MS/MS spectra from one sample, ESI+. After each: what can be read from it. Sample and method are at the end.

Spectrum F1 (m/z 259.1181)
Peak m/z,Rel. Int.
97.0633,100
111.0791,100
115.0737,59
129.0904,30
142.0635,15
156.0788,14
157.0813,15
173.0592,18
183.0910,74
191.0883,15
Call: Tentative formulas, best first: C13H15N4O2+ 0.34. RT = 454 s

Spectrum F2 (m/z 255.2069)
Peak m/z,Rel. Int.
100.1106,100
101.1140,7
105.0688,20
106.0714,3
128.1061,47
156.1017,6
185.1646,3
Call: By mass alone: 100.1106 C6H14N+. Tentative formulas, best first: C14H27N2O2+ 0.49. RT = 468 s

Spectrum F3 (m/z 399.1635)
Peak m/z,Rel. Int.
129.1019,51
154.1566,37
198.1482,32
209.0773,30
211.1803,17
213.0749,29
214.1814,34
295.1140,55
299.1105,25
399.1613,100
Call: By mass alone: 154.1566 C10H20N+. RT = 428 s

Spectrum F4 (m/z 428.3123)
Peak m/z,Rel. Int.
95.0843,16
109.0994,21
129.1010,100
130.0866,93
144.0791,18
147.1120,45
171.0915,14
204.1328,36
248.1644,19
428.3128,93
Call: Not annotated. RT = 459 s

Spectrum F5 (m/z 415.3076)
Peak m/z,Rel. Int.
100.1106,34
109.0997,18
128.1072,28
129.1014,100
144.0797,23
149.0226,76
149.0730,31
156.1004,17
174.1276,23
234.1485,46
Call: By mass alone: 100.1106 C6H14N+. RT = 417 s

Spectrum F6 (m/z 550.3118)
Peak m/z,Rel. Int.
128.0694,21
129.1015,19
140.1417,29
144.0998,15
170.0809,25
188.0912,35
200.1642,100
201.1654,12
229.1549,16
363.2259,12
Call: By mass alone: 140.1417 C9H18N+. RT = 416 s

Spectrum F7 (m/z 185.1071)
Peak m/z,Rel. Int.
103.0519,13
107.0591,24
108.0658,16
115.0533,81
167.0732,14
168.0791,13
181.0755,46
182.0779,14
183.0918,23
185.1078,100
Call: Mass differences fit NH3 to 168.0791, C6H6 to 107.0591. RT = 410 s

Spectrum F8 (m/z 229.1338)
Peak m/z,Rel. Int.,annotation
136.0620,17,
137.0699,15,C7H9N2O+ loss of C7H8
159.0919,40,C10H11N2+ loss of C4H6O
184.0629,29,
185.1077,16,C12H13N2+ loss of C2H4O
212.0580,23,
213.1016,23,C13H13N2O+ loss of CH4
214.1099,100,
215.1134,17,
229.1336,67,precursor
Call: Tentatively Aureusimine B, CC(C)c1ncc(Cc2ccccc2)[nH]c1=O (C14H16N2O, [M+H]+). RT = 423 s.
Ranked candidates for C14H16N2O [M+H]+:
- 0.69 Aureusimine B, CC(C)c1ncc(Cc2ccccc2)[nH]c1=O
- 0.31 something else

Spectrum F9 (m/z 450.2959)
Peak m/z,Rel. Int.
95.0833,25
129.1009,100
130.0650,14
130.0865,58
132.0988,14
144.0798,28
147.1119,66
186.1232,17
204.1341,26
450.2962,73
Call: No confident match or formula. RT = 436 s

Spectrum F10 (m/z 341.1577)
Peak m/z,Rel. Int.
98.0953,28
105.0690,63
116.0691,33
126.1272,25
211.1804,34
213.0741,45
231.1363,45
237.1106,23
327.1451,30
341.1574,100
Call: By mass alone: 126.1272 C8H16N+, 116.0691 C5H10NO2+, 98.0953 C6H12N+. Tentative formulas, best first: C18H21N4O3+ 0.20. RT = 429 s

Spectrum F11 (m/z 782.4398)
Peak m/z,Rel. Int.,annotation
120.0796,8,
195.1135,7,
217.1333,9,C13H17N2O+
245.1287,7,
314.1880,13,
326.2082,7,
342.1815,12,
376.2231,12,
473.2755,100,
474.2801,30,
Call: Ion formula probably C40H60N7O9+. RT = 420 s

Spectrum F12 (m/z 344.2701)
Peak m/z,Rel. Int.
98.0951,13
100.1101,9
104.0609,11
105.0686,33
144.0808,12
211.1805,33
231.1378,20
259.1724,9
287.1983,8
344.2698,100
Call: By mass alone: 100.1101 C6H14N+, 98.0951 C6H12N+. RT = 435 s

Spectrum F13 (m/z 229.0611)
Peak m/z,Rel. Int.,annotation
116.0484,10,C8H6N+
144.0441,31,C9H6NO+ loss of C3H3NO2
155.0596,7,C10H7N2+ loss of C2H2O3
156.0676,20,
166.0521,11,
184.0630,100,
185.0669,12,
212.0580,85,
213.0618,13,
229.0600,20,precursor
Call: Ion C12H9N2O3+, likely [M+H]+ of C12H8N2O3; structure open. Likely class: Diazanaphthalenes. A better scan would help confirm this. RT = 419 s.
Ranked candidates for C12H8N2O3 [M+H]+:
- 0.21 1,6-dihydroxyphenazin-5-ium-5-olate, [O-][n+]1c2cccc(O)c2nc2cccc(O)c21
- 0.10 3,6-dihydroxyphenazin-5-ium-5-olate, [O-][n+]1c2cc(O)ccc2nc2cccc(O)c21
- 0.69 something else

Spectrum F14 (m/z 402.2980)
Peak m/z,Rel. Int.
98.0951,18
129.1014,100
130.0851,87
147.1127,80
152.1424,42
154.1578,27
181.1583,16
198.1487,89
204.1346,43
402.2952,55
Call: By mass alone: 154.1578 C10H20N+, 98.0951 C6H12N+. RT = 425 s

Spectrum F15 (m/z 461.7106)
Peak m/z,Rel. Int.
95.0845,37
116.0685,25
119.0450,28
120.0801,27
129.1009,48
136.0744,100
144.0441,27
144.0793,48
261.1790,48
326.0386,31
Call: By mass alone: 116.0685 C5H10NO2+. RT = 460 s

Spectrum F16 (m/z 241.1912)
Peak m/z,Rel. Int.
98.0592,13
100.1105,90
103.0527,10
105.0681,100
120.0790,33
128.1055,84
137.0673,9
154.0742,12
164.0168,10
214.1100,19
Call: Tentative formulas, best first: C13H25N2O2+ 0.63. Assuming C13H25N2O2+: fragment formulas: 128.1055 C7H14NO+, 105.0681 C8H9+, 103.0527 C8H7+, 100.1105 C6H14N+, 98.0592 C5H8NO+. RT = 462 s

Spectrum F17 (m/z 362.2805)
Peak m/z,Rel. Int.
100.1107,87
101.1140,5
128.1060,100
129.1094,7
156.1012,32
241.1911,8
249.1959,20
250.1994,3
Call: By mass alone: 100.1107 C6H14N+. Tentative formulas, best first: C19H41NO3P+ 0.58. Top candidate: [M+H]+ of C19H40NO3P. RT = 409 s

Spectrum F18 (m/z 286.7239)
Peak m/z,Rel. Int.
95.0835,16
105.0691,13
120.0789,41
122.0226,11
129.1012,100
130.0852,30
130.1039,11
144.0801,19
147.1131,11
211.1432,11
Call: Unknown. RT = 450 s

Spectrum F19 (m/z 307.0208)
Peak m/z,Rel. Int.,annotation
98.0046,15,C4H4NS+
120.0427,15,C7H6NO+
141.9775,24,C5H4NS2+
144.0431,30,C9H6NO+
144.0807,14,C10H10N+
203.0272,100,
204.0303,12,
219.9878,65,C10H6NOS2+ loss of C3H5NO2
261.0150,72,C12H9N2OS2+ loss of CH2O2
307.0199,39,precursor
Call: Tentatively O=C(O)C1CSC(c2csc(-c3ccccc3O)n2)=N1 (C13H10N2O3S2, [M+H]+). Likely class: Carboxylic acids and derivatives. RT = 444 s.
Ranked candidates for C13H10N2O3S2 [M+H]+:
- 0.68 O=C(O)C1CSC(c2csc(-c3ccccc3O)n2)=N1
- 0.32 something else

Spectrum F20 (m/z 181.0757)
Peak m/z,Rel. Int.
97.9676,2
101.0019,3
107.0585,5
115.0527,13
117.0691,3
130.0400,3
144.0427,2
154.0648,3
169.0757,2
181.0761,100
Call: Mass differences fit HCN to 154.0648. Tentative formulas, best first: C12H9N2+ 0.61. Top candidate: [M+H]+ of C12H8N2. Assuming C12H9N2+: assigned ions: 154.0648 C11H8N+, 115.0527 C9H7+. RT = 415 s

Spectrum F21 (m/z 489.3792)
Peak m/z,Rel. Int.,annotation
100.1106,100,C6H14N+
101.1139,6,
213.1957,6,C12H25N2O+
241.1906,8,
249.1956,12,C15H25N2O+
368.2900,24,
369.2931,5,
Call: Ion C28H49N4O3+, likely [M+H]+ of C28H48N4O3; structure open. Likely class: Carboxylic acids and derivatives. A better scan would help confirm this. RT = 456 s

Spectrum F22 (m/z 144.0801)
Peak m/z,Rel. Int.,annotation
103.0532,23,C8H7+ loss of C2H3N
115.0521,82,C9H7+ loss of CH3N
116.0584,14,
117.0559,79,
118.0744,11,
127.0546,12,C10H7+ loss of NH3
131.0657,13,
142.0666,11,
142.0801,13,
144.0794,100,precursor
Call: Ion formula probably C10H10N+. Another ion of the same compound would help confirm this. RT = 432 s

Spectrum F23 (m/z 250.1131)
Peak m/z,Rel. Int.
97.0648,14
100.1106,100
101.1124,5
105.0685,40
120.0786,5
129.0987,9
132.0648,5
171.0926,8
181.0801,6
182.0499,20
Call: Ion formula probably C11H16N5S+. A better scan would help confirm this. RT = 417 s

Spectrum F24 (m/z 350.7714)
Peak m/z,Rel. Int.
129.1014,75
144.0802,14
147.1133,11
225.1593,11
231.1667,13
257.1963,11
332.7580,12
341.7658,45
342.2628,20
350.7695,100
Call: Mass differences fit H2O to 332.7580. RT = 414 s

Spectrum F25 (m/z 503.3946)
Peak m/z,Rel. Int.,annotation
100.1107,15,C6H14N+
128.1060,97,C7H14NO+
129.1093,7,
156.1012,100,C8H14NO2+
157.1047,8,
249.1959,7,C15H25N2O+
255.2063,9,
283.2013,4,
376.2954,4,
382.3059,4,
Call: Tentatively CNC(CC(C)C)C(=O)N(C)C(CC(C)C)C(=O)N(C)C(CC(C)C)C(=O)NCCc1ccccc1 or a related isomer (C29H50N4O3, [M+H]+). Likely class: Carboxylic acids and derivatives. RT = 472 s.
Ranked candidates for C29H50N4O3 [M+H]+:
- 0.67 CNC(CC(C)C)C(=O)N(C)C(CC(C)C)C(=O)N(C)C(CC(C)C)C(=O)NCCc1ccccc1
- 0.33 something else

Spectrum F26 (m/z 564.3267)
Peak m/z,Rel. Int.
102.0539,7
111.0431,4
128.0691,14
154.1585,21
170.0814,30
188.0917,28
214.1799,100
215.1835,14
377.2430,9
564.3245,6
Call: By mass alone: 154.1585 C10H20N+, 102.0539 C4H8NO2+. RT = 438 s

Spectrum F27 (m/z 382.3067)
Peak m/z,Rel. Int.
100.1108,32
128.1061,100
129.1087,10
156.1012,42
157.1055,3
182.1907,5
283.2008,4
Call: By mass alone: 100.1108 C6H14N+. Tentative formulas, best first: C21H40N3O3+ 0.08. RT = 469 s

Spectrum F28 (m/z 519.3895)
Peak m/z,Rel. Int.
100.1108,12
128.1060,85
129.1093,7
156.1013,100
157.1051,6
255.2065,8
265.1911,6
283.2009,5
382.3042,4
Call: By mass alone: 100.1108 C6H14N+. Tentative formulas, best first: C34H51N2O2+ 0.14. RT = 435 s

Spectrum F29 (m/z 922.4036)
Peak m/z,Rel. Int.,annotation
136.0741,53,C8H10NO+
159.0920,33,C10H11N2+
247.1444,46,
299.1389,42,
327.1347,56,
410.2064,29,
433.2227,47,
490.1973,30,
596.2892,29,
922.4045,100,precursor
Call: Ion formula probably C52H56N7O9+. RT = 458 s

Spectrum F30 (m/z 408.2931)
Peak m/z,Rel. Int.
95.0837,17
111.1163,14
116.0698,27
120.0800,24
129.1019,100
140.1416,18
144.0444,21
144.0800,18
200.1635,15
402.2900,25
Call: By mass alone: 140.1416 C9H18N+, 116.0698 C5H10NO2+, 111.1163 C8H15+. RT = 424 s

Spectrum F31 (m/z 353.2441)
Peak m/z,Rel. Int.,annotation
98.0945,8,C6H12N+
122.0965,11,C8H12N+
133.0862,4,
140.1062,21,C8H14NO+
140.1427,100,C9H18N+
141.1461,11,
194.1542,17,C12H20NO+
208.1691,6,C13H22NO+
307.2376,22,C18H31N2O2+ loss of CH2O2
308.2431,4,
Call: Ion formula probably C19H33N2O4+. RT = 474 s

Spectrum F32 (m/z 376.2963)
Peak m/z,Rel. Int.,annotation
100.1109,100,C6H14N+
101.1139,6,
128.1064,38,C7H14NO+
129.1101,4,
156.1020,15,C8H14NO2+
249.1961,20,C15H25N2O+
Call: Ion C22H38N3O2+, likely [M+H]+ of C22H37N3O2; structure open. Likely class: Carboxylic acids and derivatives. RT = 470 s.
Ranked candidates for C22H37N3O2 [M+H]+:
- 0.15 CNC(CC(C)C)C(=O)N(C)C(CC(C)C)C(=O)NCCc1ccccc1 (in silico)
- 0.85 something else

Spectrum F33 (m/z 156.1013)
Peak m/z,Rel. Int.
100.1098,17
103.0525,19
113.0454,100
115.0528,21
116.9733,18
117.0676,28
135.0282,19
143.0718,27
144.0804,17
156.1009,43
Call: Ion formula probably C8H14NO2+. Much of the strong signal is not assigned to this ion. RT = 468 s

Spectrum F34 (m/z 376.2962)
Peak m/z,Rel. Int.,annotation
100.1106,100,C6H14N+
101.1139,6,
128.1060,33,C7H14NO+
156.1013,18,C8H14NO2+
249.1958,29,C15H25N2O+
250.1995,4,
Call: Ion C22H38N3O2+, likely [M+H]+ of C22H37N3O2; structure open. Likely class: Carboxylic acids and derivatives. RT = 418 s.
Ranked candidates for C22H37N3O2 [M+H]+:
- 0.15 CNC(CC(C)C)C(=O)N(C)C(CC(C)C)C(=O)NCCc1ccccc1 (in silico)
- 0.85 something else

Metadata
Organism or sample type: Photorhabdus or Xenorhabdus
MS platform: impact
Study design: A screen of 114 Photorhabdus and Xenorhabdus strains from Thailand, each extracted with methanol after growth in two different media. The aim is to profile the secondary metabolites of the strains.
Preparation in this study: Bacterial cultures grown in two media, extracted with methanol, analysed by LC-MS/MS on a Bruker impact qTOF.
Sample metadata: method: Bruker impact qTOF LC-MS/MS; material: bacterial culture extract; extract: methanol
Dataset: PhotoXeno Thai screen
Tags: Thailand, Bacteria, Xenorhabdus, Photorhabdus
